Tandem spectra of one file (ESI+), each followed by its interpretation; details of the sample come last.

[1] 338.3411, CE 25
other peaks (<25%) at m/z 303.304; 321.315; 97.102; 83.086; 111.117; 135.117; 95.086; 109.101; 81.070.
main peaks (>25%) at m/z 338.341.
The ion is C22H44NO+. Estimated probability 1.00. RT = 2.6 min.
Peak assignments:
338.341 = C22H44NO+ (precursor)
321.315 = C22H41O+ (NH3 lost)
135.117 = C10H15+
111.117 = C8H15+
109.101 = C8H13+
97.102 = C7H13+
95.086 = C7H11+
83.086 = C6H11+
81.070 = C6H9+

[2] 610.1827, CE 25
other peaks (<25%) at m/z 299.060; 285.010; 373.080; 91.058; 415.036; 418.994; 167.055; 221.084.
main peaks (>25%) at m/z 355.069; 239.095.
Likely siloxane background ion. Estimated probability 0.95. RT = 2.6 min

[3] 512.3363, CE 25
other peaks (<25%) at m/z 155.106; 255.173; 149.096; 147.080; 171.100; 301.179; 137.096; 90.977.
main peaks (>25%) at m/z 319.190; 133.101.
By mass alone: 149.096 C10H13O+, 137.096 C9H13O+, 133.101 C10H13+. No confident formula. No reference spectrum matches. RT = 2.6 min

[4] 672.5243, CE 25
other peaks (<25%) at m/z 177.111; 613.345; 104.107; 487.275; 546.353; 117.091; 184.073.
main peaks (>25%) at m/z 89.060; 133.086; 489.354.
C34H74NO11+; most likely C34H70O11 as [M+NH4]+. No structure assigned. Estimated probability 0.82. RT = 2.7 min.
Peak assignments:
184.073 = C9H12O4+•
177.111 = C8H17O4+
133.086 = C6H13O3+
117.091 = C6H13O2+
89.060 = C4H9O2+
Chance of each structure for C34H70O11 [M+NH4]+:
CCCCCCCCCCCCCCOCCOCCOCCOCCOCCOCCOCCOCCOCCOCCO, p=0.44
not listed, p=0.56

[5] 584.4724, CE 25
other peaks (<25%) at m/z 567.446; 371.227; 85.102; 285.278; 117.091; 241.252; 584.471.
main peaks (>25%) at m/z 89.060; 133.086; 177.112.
[M+NH4]+ of C30H62O9; a weak lead is CCCCCCCCCCCCCCOCCOCCOCCOCCOCCOCCOCCOCCO or something close to it. Estimated probability 0.65. RT = 2.7 min.
Peak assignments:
584.471 = C30H66NO9+ (precursor)
567.446 = C30H63O9+ (NH3 lost)
371.227 = C16H35O9+
241.252 = C16H33O+
177.112 = C8H17O4+
133.086 = C6H13O3+
117.091 = C6H13O2+
89.060 = C4H9O2+
85.102 = C6H13+
Chance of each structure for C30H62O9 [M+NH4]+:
CCCCCCCCCCCCCCOCCOCCOCCOCCOCCOCCOCCOCCO, p=0.65
not listed, p=0.35

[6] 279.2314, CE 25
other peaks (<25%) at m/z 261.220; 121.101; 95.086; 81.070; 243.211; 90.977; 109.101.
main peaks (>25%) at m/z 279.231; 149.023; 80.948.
The ion is C18H31O2+. RT = 2.7 min

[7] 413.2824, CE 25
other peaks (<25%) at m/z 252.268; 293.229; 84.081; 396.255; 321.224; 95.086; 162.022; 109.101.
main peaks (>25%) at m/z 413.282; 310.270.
By mass alone: 109.101 C8H13+, 95.086 C7H11+, 84.081 C5H10N+. No confident formula. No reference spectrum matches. RT = 2.7 min

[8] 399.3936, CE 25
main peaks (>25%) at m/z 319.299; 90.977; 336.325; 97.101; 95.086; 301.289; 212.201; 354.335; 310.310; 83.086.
The ion is C24H51N2O2+. Another ion of the same compound would help confirm this. Estimated probability 0.94. RT = 2.7 min.
Peak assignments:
336.325 = C22H42NO+ (C2H9NO lost)
310.310 = C20H40NO+ (C4H11NO lost)
212.201 = C13H26NO+
97.101 = C7H13+
95.086 = C7H11+
83.086 = C6H11+

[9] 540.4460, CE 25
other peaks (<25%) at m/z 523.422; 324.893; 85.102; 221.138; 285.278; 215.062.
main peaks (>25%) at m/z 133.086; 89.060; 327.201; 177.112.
[M+NH4]+ of C28H58O8; a weak lead is CCCCCCCCCCCCCCOCCOCCOCCOCCOCCOCCOCCO or something close to it. Estimated probability 0.59. RT = 2.7 min.
Peak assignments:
523.422 = C28H59O8+ (NH3 lost)
327.201 = C14H31O8+
285.278 = C18H37O2+
85.102 = C6H13+
Chance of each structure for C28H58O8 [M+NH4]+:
CCCCCCCCCCCCCCOCCOCCOCCOCCOCCOCCOCCO, p=0.59
not listed, p=0.41

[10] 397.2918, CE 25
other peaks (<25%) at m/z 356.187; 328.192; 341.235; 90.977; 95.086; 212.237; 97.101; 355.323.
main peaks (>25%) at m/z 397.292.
By mass alone: 97.101 C7H13+, 95.086 C7H11+. No confident formula. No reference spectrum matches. RT = 2.7 min

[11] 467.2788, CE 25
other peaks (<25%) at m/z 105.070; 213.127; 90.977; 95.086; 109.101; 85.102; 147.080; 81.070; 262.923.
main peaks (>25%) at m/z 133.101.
Formula candidates: C29H39O5+ 0.71. The first would be C29H38O5 as [M+H]+. Assuming C29H39O5+: main product ions: 213.127 C15H17O+, 147.080 C10H11O+, 133.101 C10H13+, 109.101 C8H13+, 105.070 C8H9+, 95.086 C7H11+, 85.102 C6H13+, 81.070 C6H9+. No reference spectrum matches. RT = 2.7 min

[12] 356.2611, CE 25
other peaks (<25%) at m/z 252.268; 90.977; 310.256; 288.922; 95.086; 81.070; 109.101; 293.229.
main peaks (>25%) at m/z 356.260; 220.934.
Neutral losses: CH2O2 to 310.256. By mass alone: 109.101 C8H13+, 95.086 C7H11+, 81.070 C6H9+. No confident formula. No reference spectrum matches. RT = 2.7 min

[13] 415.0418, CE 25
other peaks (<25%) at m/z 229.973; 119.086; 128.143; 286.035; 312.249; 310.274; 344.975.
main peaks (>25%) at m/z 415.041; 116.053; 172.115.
By mass alone: 128.143 C8H18N+, 119.086 C9H11+. No confident formula. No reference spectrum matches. RT = 2.8 min

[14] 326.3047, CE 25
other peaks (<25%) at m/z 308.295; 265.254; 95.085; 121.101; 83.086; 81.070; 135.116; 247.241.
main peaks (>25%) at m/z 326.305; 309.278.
The ion is C20H40NO2+. Estimated probability 1.00. RT = 2.8 min.
Peak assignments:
326.305 = C20H40NO2+ (precursor)
308.295 = C20H38NO+ (H2O lost)
265.254 = C18H33O+ (C2H7NO lost)
247.241 = C18H31+ (C2H9NO2 lost)
135.116 = C10H15+
121.101 = C9H13+
95.085 = C7H11+
83.086 = C6H11+
81.070 = C6H9+

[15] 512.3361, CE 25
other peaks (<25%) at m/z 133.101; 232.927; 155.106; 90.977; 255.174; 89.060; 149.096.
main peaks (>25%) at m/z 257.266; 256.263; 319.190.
Tentative composition C31H46NO5+. This spectrum alone may not be enough to confirm it. Estimated probability 0.76. The spectrum may be mixed. RT = 2.8 min.
Peak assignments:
319.190 = C19H27O4+
256.263 = C16H34NO+
255.174 = C18H23O+
155.106 = C9H15O2+
149.096 = C10H13O+
133.101 = C10H13+
Chance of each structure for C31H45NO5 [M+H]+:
CC(CCC(=O)Nc1ccc(O)c(C(=O)O)c1)C1CCC2C3CCC4CC(O)CCC4(C)C3CCC12C (in silico), p=0.14
CC(CCC(=O)Nc1ccc(O)c(C(=O)O)c1)C1CCC2C3C(O)CC4CCCCC4(C)C3CCC12C, p=0.03
not listed, p=0.83

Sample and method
Species: Homo sapiens
MS platform: ABI Sciex 6600 TripleTOF
Run details: material: Cultured cells; strain: PLC/PRF/5 (PLC) hepatocellular carcinoma cell line; genotype: circLARP2 knockout; chromatography: HILIC; ACQUITY UPLC BEH Amide (100 x 2.1mm,1.7um)
Dataset: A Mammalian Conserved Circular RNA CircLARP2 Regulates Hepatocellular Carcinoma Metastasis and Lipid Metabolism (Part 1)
